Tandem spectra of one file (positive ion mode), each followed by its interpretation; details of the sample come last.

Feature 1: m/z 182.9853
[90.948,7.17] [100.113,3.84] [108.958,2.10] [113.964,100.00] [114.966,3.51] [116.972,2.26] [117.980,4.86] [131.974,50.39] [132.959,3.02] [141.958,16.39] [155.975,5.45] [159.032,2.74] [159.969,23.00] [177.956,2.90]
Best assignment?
Reads as inorganic or metal-containing ion. Estimated probability 0.80. Retention 70 s.

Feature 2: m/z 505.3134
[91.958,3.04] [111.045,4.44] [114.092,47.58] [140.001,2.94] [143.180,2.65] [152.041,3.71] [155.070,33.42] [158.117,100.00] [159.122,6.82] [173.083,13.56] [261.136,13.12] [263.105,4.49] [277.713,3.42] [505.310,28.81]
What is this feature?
Ion formula probably C24H45N2O9+. Estimated probability 0.50. Retention 69 s.
Peaks:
  m/z 111.045 C6H7O2+
  m/z 114.092 C6H12NO+
  m/z 158.117 C8H16NO2+
  m/z 173.083 C11H11NO+•
  m/z 261.136 C12H21O6+
  m/z 263.105 C13H15N2O4+
  m/z 505.310 precursor

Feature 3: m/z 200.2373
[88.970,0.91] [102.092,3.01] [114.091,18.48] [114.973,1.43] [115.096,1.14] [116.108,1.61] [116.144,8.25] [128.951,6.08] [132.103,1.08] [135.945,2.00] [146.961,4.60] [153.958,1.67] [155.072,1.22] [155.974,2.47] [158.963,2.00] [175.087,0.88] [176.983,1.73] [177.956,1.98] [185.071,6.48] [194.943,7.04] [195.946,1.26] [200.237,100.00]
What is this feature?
Ion formula probably C13H30N+. Retention 69 s.

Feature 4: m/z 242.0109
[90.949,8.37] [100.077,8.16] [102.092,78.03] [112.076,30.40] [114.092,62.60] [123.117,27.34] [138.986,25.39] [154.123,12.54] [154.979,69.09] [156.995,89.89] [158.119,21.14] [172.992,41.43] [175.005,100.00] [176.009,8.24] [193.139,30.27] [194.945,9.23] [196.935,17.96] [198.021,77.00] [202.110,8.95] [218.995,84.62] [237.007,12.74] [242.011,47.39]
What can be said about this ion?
Likely iron adduct ion: FeC8H12NO4+. Estimated probability 0.85. Retention 69 s.

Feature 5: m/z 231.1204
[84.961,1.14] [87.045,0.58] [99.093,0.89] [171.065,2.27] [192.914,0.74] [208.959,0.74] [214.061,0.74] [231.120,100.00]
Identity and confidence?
Ion formula probably C9H20NaO5+. A better scan would help confirm this. Retention 69 s.

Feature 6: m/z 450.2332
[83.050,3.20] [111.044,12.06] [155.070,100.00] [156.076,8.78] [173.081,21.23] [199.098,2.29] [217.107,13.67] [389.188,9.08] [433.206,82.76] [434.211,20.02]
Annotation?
[M+NH4]+ of C20H32O10, probably 1,4,7,14,17,20-hexaoxacyclohexacosane-8,13,21,26-tetrone, O=C1CCCCC(=O)OCCOCCOC(=O)CCCCC(=O)OCCOCCO1. Likely class: Carboxylic acids and derivatives. Estimated probability 0.74. Retention 66 s.
Peaks:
  m/z 111.044 C6H7O2+
  m/z 173.081 C8H13O4+
  m/z 217.107 C10H17O5+
  m/z 433.206 C20H33O10+ (NH3 lost)
Structure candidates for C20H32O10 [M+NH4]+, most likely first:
  1,4,7,14,17,20-hexaoxacyclohexacosane-8,13,21,26-tetrone, O=C1CCCCC(=O)OCCOCCOC(=O)CCCCC(=O)OCCOCCO1, p=74%
  none of these, p=26%

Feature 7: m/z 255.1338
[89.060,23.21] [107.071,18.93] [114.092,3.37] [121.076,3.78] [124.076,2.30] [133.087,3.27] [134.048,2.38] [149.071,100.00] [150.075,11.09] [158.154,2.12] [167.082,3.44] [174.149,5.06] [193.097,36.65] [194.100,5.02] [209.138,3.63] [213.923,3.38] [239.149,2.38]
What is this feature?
[M+H]+ of C12H18N2O4; a weak lead is Cc1ccc(NC(=O)OCCOCCO)cc1N or something close to it. Likely class: Benzene and substituted derivatives. Estimated probability 0.51. Retention 66 s.
Peaks:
  m/z 89.060 C4H9O2+
  m/z 107.071 C4H11O3+
  m/z 149.071 C8H9N2O+
  m/z 193.097 C10H13N2O2+ (C2H6O2 lost)
Structure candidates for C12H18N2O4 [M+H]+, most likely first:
  Cc1ccc(NC(=O)OCCOCCO)cc1N, p=39%
  Cc1ccc(N)cc1NC(=O)OCCOCCO, p=21%
  Cc1c(N)cccc1NC(=O)OCCOCCO, p=15%
  none of these, p=25%

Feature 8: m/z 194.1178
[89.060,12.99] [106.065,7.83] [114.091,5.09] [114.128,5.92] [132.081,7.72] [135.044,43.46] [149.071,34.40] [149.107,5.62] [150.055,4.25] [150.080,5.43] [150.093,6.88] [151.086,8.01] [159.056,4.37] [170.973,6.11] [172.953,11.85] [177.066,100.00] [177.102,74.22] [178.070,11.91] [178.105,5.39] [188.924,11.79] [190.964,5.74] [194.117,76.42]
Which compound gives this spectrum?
The ion is C11H16NO2+. Much of the strong signal is not assigned to this ion. Retention 67 s.

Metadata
Species: Homo sapiens
Acquired on: Q Exactive
Preparation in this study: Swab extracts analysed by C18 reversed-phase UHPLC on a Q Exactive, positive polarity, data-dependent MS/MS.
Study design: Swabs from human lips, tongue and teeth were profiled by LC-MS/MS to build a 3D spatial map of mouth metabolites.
Method: C18 RP-UHPLC, Q Exactive, positive mode
Material: mouth swab
Study: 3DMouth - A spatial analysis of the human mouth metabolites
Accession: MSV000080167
